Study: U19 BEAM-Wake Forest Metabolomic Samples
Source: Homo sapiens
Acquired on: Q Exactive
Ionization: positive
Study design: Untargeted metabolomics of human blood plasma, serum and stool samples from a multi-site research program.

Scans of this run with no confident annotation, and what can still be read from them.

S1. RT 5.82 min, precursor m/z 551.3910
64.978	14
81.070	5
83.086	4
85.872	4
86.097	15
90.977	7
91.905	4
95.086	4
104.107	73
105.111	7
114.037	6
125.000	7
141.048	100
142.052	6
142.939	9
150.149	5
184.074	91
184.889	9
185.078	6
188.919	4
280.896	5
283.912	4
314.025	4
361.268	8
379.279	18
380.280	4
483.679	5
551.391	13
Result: The ion is C28H57NO7P+. Likely class: Glycerophospholipids. The selected precursor is its M+1 isotope peak.

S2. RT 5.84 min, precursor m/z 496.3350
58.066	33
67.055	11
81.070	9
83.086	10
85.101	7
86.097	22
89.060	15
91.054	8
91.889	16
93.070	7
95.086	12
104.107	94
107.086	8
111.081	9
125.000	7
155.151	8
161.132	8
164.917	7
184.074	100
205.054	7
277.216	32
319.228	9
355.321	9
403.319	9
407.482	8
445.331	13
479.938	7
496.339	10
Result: Small ions: 161.132 C12H17+, 111.081 C7H11O+, 107.086 C8H11+, 104.107 C5H14NO+, 95.086 C7H11+, 93.070 C7H9+, 91.054 C7H7+, 89.060 C4H9O2+, 86.097 C5H12N+, 85.101 C6H13+, 83.086 C6H11+, 81.070 C6H9+, 67.055 C5H7+, 58.066 C3H8N+. Commonly read as 104.107 (choline), 89.060 (polyethylene glycol unit), though other structures fit. No confident formula. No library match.

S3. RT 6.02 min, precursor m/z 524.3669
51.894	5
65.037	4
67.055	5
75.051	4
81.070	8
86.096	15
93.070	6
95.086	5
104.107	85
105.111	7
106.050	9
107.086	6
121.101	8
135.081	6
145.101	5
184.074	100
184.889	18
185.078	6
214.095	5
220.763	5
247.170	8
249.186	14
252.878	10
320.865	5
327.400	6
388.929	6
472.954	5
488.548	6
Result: Small ions: 145.101 C11H13+, 135.081 C9H11O+, 121.101 C9H13+, 107.086 C8H11+, 106.050 C3H8NO3+, 104.107 C5H14NO+, 95.086 C7H11+, 93.070 C7H9+, 86.096 C5H12N+, 81.070 C6H9+. Commonly read as 104.107 (choline), though other structures fit. No confident formula. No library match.

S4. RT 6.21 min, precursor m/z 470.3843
57.070	7	C4H9+
67.055	15	C5H7+
69.070	15	C5H9+
71.086	11	C5H11+
81.070	23	C6H9+
83.086	8	C6H11+
90.977	8
93.070	10	C7H9+
95.086	20	C7H11+
96.089	7
107.086	12	C8H11+
109.101	13	C8H13+
121.101	15	C9H13+
122.927	6
123.081	7	C8H11O+
123.117	6	C9H15+
137.133	12	C10H17+
149.133	12	C11H17+
161.133	8	C12H17+
275.237	8
291.231	10
295.254	7
318.699	8
389.342	100	C26H45O2+ (loss of CH7NO3)
390.344	22
417.338	18	C27H45O3+ (loss of 2 H2O + NH3)
453.000	8
454.233	7
Result: Ion C27H52NO5+, likely [M+NH4]+ of C27H48O5; structure open.

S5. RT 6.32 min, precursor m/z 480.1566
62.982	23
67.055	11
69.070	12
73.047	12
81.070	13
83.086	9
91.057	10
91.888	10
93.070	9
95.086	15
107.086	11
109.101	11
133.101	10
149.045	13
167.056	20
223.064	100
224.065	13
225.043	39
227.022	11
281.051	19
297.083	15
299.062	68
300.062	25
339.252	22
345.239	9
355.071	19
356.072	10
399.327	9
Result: Small ions: 149.045 C5H9O5+, 133.101 C10H13+, 109.101 C8H13+, 107.086 C8H11+, 95.086 C7H11+, 93.070 C7H9+, 83.086 C6H11+, 81.070 C6H9+, 69.070 C5H9+, 67.055 C5H7+. No confident formula. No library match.

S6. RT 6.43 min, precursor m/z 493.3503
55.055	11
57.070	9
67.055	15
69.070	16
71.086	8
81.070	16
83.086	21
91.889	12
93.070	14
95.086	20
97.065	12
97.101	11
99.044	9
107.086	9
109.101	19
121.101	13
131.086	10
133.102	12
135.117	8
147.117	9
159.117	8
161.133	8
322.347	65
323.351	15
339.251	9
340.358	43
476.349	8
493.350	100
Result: Small ions: 161.133 C12H17+, 159.117 C12H15+, 147.117 C11H15+, 135.117 C10H15+, 133.102 C10H13+, 131.086 C10H11+, 121.101 C9H13+, 109.101 C8H13+, 107.086 C8H11+, 99.044 C5H7O2+, 97.101 C7H13+, 97.065 C6H9O+, 95.086 C7H11+, 93.070 C7H9+, 83.086 C6H11+, 81.070 C6H9+, 71.086 C5H11+, 69.070 C5H9+, 67.055 C5H7+, 57.070 C4H9+, 55.055 C4H7+. No confident formula. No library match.

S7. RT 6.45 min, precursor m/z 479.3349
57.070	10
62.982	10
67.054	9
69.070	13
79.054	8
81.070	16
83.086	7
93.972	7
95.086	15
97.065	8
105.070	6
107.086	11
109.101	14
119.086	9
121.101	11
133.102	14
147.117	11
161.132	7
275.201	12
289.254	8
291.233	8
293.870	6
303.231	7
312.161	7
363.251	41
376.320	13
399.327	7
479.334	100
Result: Small ions: 161.132 C12H17+, 147.117 C11H15+, 133.102 C10H13+, 121.101 C9H13+, 119.086 C9H11+, 109.101 C8H13+, 107.086 C8H11+, 105.070 C8H9+, 97.065 C6H9O+, 95.086 C7H11+, 83.086 C6H11+, 81.070 C6H9+, 79.054 C6H7+, 69.070 C5H9+, 67.054 C5H7+, 57.070 C4H9+. No confident formula. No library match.

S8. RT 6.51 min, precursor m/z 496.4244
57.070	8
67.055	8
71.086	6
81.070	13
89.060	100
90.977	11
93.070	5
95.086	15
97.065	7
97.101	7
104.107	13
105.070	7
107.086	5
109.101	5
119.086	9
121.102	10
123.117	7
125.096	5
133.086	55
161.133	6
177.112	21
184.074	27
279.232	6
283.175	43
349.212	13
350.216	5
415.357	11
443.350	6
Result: Small ions: 161.133 C12H17+, 133.086 C6H13O3+, 125.096 C8H13O+, 123.117 C9H15+, 121.102 C9H13+, 119.086 C9H11+, 109.101 C8H13+, 105.070 C8H9+, 104.107 C5H14NO+, 97.101 C7H13+, 97.065 C6H9O+, 95.086 C7H11+, 93.070 C7H9+, 89.060 C4H9O2+, 81.070 C6H9+, 71.086 C5H11+, 67.055 C5H7+, 57.070 C4H9+. Commonly read as 133.086 (polyethylene glycol unit), 89.060 (polyethylene glycol unit), though other structures fit. No confident formula. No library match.

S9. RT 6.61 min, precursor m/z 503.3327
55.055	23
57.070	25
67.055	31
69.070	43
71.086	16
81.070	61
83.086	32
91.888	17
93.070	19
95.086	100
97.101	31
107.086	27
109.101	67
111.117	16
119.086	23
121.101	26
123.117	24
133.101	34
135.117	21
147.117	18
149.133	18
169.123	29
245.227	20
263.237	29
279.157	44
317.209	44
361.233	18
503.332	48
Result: Small ions: 169.123 C10H17O2+, 149.133 C11H17+, 147.117 C11H15+, 135.117 C10H15+, 133.101 C10H13+, 123.117 C9H15+, 121.101 C9H13+, 119.086 C9H11+, 111.117 C8H15+, 109.101 C8H13+, 107.086 C8H11+, 97.101 C7H13+, 95.086 C7H11+, 93.070 C7H9+, 83.086 C6H11+, 81.070 C6H9+, 71.086 C5H11+, 69.070 C5H9+, 67.055 C5H7+, 57.070 C4H9+, 55.055 C4H7+. Tentative formulas, best first: C25H47N2O8+ (89% of fragment height). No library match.

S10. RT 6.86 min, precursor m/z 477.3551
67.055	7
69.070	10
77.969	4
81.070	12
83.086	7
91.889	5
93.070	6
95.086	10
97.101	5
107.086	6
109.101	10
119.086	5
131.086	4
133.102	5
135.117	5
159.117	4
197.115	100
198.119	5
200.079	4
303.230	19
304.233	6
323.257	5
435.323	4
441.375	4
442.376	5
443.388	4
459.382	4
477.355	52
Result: Small ions: 109.101 C8H13+, 107.086 C8H11+, 97.101 C7H13+, 95.086 C7H11+, 93.070 C7H9+, 83.086 C6H11+, 81.070 C6H9+, 69.070 C5H9+, 67.055 C5H7+. Tentative formulas, best first: C27H50NaO5+ (81% of fragment height). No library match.

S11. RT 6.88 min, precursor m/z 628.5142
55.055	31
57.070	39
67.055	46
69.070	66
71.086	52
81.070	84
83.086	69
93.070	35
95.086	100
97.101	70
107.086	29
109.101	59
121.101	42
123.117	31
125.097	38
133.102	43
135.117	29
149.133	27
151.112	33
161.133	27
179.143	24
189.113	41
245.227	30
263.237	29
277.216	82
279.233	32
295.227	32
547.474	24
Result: Tentative formulas, best first: C36H70NO7+ (100% of fragment height). If C36H70NO7+: fragment formulas: 547.474 C35H63O4+, 295.227 C18H31O3+, 279.233 C18H31O2+, 277.216 C18H29O2+, 263.237 C18H31O+, 245.227 C18H29+, 189.113 C9H17O4+, 179.143 C12H19O+, 161.133 C12H17+, 151.112 C10H15O+, 149.133 C11H17+, 135.117 C10H15+, 133.102 C10H13+, 125.097 C8H13O+, 123.117 C9H15+, 121.101 C9H13+, 109.101 C8H13+, 107.086 C8H11+, 97.101 C7H13+, 95.086 C7H11+, 93.070 C7H9+, 83.086 C6H11+, 81.070 C6H9+, 71.086 C5H11+, 69.070 C5H9+, 67.055 C5H7+, 57.070 C4H9+, 55.055 C4H7+. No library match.

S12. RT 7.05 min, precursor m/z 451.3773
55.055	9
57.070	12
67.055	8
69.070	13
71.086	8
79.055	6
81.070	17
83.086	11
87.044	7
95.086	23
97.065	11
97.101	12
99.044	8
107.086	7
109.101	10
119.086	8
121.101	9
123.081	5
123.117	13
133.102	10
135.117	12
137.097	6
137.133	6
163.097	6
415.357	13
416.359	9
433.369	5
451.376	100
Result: Losses from the precursor: 2 H2O to 415.357. Tentative formulas, best first: C28H51O4+ (96% of fragment height). If C28H51O4+: assigned ions: 433.369 C28H49O3+, 415.357 C28H47O2+, 163.097 C7H15O4+, 137.133 C10H17+, 137.097 C9H13O+, 135.117 C10H15+, 133.102 C10H13+, 123.117 C9H15+, 123.081 C8H11O+, 121.101 C9H13+, 119.086 C9H11+, 109.101 C8H13+, 107.086 C8H11+, 99.044 C5H7O2+, 97.101 C7H13+, 97.065 C6H9O+, 95.086 C7H11+, 87.044 C4H7O2+, 83.086 C6H11+, 81.070 C6H9+, 79.055 C6H7+, 71.086 C5H11+, 69.070 C5H9+, 67.055 C5H7+, 57.070 C4H9+, 55.055 C4H7+. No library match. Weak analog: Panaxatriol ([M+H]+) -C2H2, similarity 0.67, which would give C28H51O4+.

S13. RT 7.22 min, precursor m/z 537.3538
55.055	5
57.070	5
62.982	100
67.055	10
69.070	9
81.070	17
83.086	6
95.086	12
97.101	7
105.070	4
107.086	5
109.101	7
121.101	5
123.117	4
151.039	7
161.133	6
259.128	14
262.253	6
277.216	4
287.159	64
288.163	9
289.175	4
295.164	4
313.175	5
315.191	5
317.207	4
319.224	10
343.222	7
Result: Small ions: 161.133 C12H17+, 121.101 C9H13+, 109.101 C8H13+, 107.086 C8H11+, 97.101 C7H13+, 95.086 C7H11+, 83.086 C6H11+, 81.070 C6H9+, 69.070 C5H9+, 67.055 C5H7+, 55.055 C4H7+. No confident formula. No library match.

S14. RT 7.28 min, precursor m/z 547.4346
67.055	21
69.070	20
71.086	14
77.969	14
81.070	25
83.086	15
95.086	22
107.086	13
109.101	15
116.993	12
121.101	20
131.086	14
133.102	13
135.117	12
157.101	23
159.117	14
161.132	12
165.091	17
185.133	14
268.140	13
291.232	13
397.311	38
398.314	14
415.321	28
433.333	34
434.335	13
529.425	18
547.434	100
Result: Losses from the precursor: H2O to 529.425. Tentative formulas, best first: C34H59O5+ (80% of fragment height). If C34H59O5+: fragment formulas: 529.425 C34H57O4+, 433.333 C27H45O4+, 415.321 C27H43O3+, 291.232 C19H31O2+, 185.133 C14H17+, 165.091 C10H13O2+, 161.132 C12H17+, 159.117 C12H15+, 157.101 C12H13+, 135.117 C10H15+, 133.102 C10H13+, 131.086 C10H11+, 121.101 C9H13+, 109.101 C8H13+, 107.086 C8H11+, 95.086 C7H11+, 83.086 C6H11+, 81.070 C6H9+, 71.086 C5H11+, 69.070 C5H9+, 67.055 C5H7+. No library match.

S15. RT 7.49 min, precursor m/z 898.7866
55.055	19	C4H7+
57.070	10	C4H9+
67.055	63	C5H7+
69.070	27	C5H9+
79.054	14	C6H7+
81.070	100	C6H9+
83.086	34	C6H11+
93.070	31	C7H9+
95.086	71	C7H11+
97.101	25	C7H13+
105.070	8	C8H9+
107.086	18	C8H11+
109.101	40	C8H13+
111.117	11	C8H15+
119.086	14	C9H11+
121.101	27	C9H13+
123.117	18	C9H15+
133.101	18	C10H13+
135.117	26	C10H15+
147.117	11	C11H15+
161.133	9	C12H17+
163.148	11	C12H19+
263.238	11	C18H31O+
265.253	8	C18H33O+
599.504	10	C39H67O4+
601.522	8
705.946	7
853.582	7
Result: Ion C57H104NO6+, likely [M+NH4]+ of C57H100O6; structure open. Likely class: Glycerolipids.

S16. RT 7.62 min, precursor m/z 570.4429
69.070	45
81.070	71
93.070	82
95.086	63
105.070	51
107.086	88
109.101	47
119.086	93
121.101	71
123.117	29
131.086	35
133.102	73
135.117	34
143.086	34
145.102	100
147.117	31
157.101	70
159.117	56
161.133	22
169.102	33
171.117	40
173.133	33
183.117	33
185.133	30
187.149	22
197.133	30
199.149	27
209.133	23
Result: Small ions: 173.133 C13H17+, 171.117 C13H15+, 169.102 C13H13+, 161.133 C12H17+, 159.117 C12H15+, 157.101 C12H13+, 147.117 C11H15+, 145.102 C11H13+, 143.086 C11H11+, 135.117 C10H15+, 133.102 C10H13+, 131.086 C10H11+, 123.117 C9H15+, 121.101 C9H13+, 119.086 C9H11+, 109.101 C8H13+, 107.086 C8H11+, 105.070 C8H9+, 95.086 C7H11+, 93.070 C7H9+, 81.070 C6H9+, 69.070 C5H9+. Tentative formulas, best first: C38H56N3O+ (100% of fragment height). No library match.

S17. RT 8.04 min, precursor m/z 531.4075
57.070	20	C4H9+
69.922	5
71.086	20	C5H11+
73.029	15	C3H5O2+
77.006	10	C2H5OS+
81.070	6	C6H9+
81.097	5
83.086	8	C6H11+
84.002	6
85.101	13	C6H13+
87.111	5
97.101	11	C7H13+
105.001	100	C3H5O2S+
107.998	5
111.117	8	C8H15+
123.011	8	C3H7O3S+
126.096	5
167.080	5
167.896	6
189.186	5	C11H25O2+
205.854	6
262.006	6
266.229	5
311.075	5
313.272	6
334.664	6
345.208	6
352.252	5
Result: [M+H]+ of C30H58O5S; probably CCCCCCCCCCCCOC(=O)CCSCCC(=O)OCCCCCCC(O)CCCCC or a near isomer. Likely class: Carboxylic acids and derivatives.
Candidates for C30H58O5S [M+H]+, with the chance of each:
  Didodecyl 3,3'-sulphinylbispropionate, CCCCCCCCCCCCOC(=O)CC[S+]([O-])CCC(=O)OCCCCCCCCCCCC (0.30)
  CCCCCCCCCCCCOC(=O)CCSCCC(=O)OCCCCCCC(O)CCCCC (0.05)
  CCCCCCCCCCCCOC(=O)CCSCC(O)C(=O)OCCCCCCCCCCCC (0.04)
  CC(C)CCCCCCCCCOC(=O)CC[S+]([O-])CCC(=O)OCCCCCCCCCC(C)C (in silico) (0.03)
  CCCCCCCCCCCCOC(=O)CCSCCC(=O)OCCCCCCCCCCCCO (in silico) (0.03)
  none of these (0.55)

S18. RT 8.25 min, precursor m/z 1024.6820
67.913	4
90.977	9
91.889	6
102.917	5
158.964	8
211.223	5
226.951	11
252.268	8	C17H34N+
264.269	100	C18H34N+
265.272	16
280.770	5
282.279	11	C18H36NO+
315.948	5
407.826	5
510.949	5
517.984	5
520.511	10
643.449	5
847.755	6
1014.328	6
Result: Ion C52H98NO18+, likely [M+H]+ of C52H97NO18; structure open. A better scan would help confirm this.
Candidates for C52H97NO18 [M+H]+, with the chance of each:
  CCCCCCCCCCCCCC=CC(O)C(COC1OC(CO)C(OC2OC(CO)C(OC3OC(CO)C(O)C(O)C3O)C(O)C2O)C(O)C1O)NC(=O)CCCCCCCCCCCCCCC (0.24)
  iGb3Cer d18:1/16:0, CCCCCCCCCCCCCC=CC(O)C(COC1OC(CO)C(OC2OC(CO)C(O)C(OC3OC(CO)C(O)C(O)C3O)C2O)C(O)C1O)NC(=O)CCCCCCCCCCCCCCC (0.16)
  none of these (0.60)

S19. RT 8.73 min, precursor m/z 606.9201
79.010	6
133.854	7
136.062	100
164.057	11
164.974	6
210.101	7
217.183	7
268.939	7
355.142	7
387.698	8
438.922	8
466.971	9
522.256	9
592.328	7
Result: Small ions: 164.057 C6H6N5O+, 136.062 C5H6N5+. Commonly read as 136.062 (protonated adenine), though other structures fit. No confident formula. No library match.

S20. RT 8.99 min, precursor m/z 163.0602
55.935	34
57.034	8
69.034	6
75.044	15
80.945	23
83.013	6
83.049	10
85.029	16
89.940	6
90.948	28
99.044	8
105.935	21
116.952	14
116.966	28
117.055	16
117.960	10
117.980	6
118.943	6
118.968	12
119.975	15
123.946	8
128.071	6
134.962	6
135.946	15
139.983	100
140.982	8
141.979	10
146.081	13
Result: The ion is C6H11O5+. Much of the strong signal is not assigned to this ion.

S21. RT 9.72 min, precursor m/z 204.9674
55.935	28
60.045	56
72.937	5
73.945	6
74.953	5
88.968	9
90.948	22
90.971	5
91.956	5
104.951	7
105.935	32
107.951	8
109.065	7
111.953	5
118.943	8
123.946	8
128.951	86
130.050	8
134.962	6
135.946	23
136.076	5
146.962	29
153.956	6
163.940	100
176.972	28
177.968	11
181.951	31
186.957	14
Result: Likely inorganic or metal-containing ion.
